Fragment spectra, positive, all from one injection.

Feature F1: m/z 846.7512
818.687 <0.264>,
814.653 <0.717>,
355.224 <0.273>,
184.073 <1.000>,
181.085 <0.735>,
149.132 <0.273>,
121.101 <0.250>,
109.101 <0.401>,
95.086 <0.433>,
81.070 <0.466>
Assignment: Fragments with one fitting formula: 149.132 C11H17+, 121.101 C9H13+, 109.101 C8H13+, 95.086 C7H11+, 81.070 C6H9+. Formula: undetermined. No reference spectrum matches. It comes off at 986 s. CE 25.

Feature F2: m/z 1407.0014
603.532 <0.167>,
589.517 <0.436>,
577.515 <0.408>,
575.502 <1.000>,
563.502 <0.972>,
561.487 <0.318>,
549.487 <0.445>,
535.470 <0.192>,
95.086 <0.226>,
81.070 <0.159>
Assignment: Fragments with one fitting formula: 95.086 C7H11+, 81.070 C6H9+. Formula: undetermined. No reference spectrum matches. It comes off at 991 s. CE 25.

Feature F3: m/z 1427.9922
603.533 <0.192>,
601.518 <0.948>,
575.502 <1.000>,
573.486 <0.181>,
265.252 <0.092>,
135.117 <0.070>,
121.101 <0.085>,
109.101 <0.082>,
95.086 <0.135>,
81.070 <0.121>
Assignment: The ion is C79H145O17P2+. Some main peaks are unassigned, so the spectrum may be mixed. It comes off at 989 s. CE 25.

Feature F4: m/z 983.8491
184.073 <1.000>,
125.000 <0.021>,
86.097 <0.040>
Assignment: [M+H]+ of C58H115N2O7P; a weak lead is CCCCCCCCCCCC=CC(OC(=O)CCCCCCCCCCCCCCCC)C(COP(=O)([O-])OCC[N+](C)(C)C)NC(=O)CCCCCCCCCCCCCCCCCCC or something close to it. Class: Sphingolipids. Confidence 0.51. It comes off at 988 s. CE 25.
Peak assignments: m/z 86.097 C5H12N+ | m/z 184.073 C5H15NO4P+

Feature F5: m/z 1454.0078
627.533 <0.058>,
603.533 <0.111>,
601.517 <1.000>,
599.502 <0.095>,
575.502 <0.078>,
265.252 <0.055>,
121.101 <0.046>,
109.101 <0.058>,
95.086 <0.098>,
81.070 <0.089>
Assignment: The ion is C81H147O17P2+. Some main peaks are unassigned, so the spectrum may be mixed. It comes off at 990 s. CE 25.

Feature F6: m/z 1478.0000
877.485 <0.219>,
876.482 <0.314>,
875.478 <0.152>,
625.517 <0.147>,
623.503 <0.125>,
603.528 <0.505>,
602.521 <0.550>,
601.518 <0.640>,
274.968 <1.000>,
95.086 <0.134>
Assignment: A weak lead: CL 72:5, C81H148O17P2, [M+Na]+. Some main peaks are unassigned, so the spectrum may be mixed. It comes off at 987 s. CE 25.

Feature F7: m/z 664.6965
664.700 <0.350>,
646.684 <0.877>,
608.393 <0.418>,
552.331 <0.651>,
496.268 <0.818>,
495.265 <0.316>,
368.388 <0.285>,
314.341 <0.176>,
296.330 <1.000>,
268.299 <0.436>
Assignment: Ion C44H90NO2+, likely [M+H]+ of C44H89NO2; structure open. Confidence 0.74. It comes off at 989 s. CE 25.
Peak assignments: m/z 268.299 C18H38N+ | m/z 296.330 C20H42N+ | m/z 314.341 C20H44NO+ | m/z 368.388 C24H50NO+ | m/z 646.684 C44H88NO+ (loss of H2O) | m/z 664.700 C44H90NO2+ (precursor)

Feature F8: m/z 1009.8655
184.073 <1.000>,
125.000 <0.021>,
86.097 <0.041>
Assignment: Best ion formula, uncertain: C60H118N2O7P+. Confidence 0.83. It comes off at 989 s. CE 25.
Peak assignments: m/z 86.097 C5H12N+ | m/z 184.073 C5H15NO4P+

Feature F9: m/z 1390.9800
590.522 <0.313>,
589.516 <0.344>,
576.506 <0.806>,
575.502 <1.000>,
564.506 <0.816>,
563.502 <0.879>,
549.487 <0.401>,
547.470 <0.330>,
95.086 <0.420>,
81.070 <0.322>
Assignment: Fragments with one fitting formula: 95.086 C7H11+, 81.070 C6H9+. Formula: undetermined. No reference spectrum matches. It comes off at 991 s. CE 25.

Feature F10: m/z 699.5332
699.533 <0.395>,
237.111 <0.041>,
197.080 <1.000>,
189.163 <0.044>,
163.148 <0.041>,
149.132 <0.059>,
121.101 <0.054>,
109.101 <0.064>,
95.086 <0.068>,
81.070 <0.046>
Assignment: Candidate ion formulas, none certain: C47H71O4+ (score 0.75, explains 91%). Top candidate: [M+H]+ of C47H70O4. If C47H71O4+: peaks explained: 197.080 C10H13O4+, 163.148 C12H19+, 149.132 C11H17+, 121.101 C9H13+, 109.101 C8H13+, 95.086 C7H11+, 81.070 C6H9+. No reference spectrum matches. It comes off at 986 s. CE 25.

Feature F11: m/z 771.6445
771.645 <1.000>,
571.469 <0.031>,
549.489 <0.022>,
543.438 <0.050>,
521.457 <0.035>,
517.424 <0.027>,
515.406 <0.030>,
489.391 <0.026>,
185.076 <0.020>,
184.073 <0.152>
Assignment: Formula: undetermined. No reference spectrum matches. It comes off at 988 s. CE 25.

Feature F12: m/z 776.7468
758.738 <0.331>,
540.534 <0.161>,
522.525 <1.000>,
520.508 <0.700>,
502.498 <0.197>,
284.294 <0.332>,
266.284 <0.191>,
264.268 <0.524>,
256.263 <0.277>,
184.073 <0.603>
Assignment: Losses from the precursor: H2O to 758.738. Formula: undetermined. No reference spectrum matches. It comes off at 988 s. CE 25.

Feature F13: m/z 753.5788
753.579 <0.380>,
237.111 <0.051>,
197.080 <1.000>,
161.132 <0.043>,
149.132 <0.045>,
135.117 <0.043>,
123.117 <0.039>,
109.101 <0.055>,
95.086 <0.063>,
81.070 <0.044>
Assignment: Fragments with one fitting formula: 109.101 C8H13+, 95.086 C7H11+. Formula: undetermined. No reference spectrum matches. It comes off at 985 s. CE 25.

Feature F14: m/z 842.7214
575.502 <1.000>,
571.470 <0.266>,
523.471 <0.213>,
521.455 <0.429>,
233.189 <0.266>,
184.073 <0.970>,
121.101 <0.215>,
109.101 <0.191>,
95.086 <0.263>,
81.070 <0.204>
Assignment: Fragments with one fitting formula: 121.101 C9H13+, 109.101 C8H13+, 95.086 C7H11+, 81.070 C6H9+. Formula: undetermined. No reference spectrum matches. It comes off at 987 s. CE 25.

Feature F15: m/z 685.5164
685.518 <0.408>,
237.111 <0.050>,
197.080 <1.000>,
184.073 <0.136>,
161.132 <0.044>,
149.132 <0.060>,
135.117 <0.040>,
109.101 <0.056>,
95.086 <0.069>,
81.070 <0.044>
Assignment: Fragments with one fitting formula: 149.132 C11H17+, 109.101 C8H13+, 95.086 C7H11+. Formula: undetermined. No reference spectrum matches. It comes off at 986 s. CE 25.

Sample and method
Organism or sample type: Homo sapiens
Mass spectrometer: ABI Sciex 6600 TripleTOF
Study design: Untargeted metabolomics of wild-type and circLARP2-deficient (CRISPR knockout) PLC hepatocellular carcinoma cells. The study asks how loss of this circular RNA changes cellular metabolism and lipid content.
Genotype: wild type
Material: Cultured cells
Strain: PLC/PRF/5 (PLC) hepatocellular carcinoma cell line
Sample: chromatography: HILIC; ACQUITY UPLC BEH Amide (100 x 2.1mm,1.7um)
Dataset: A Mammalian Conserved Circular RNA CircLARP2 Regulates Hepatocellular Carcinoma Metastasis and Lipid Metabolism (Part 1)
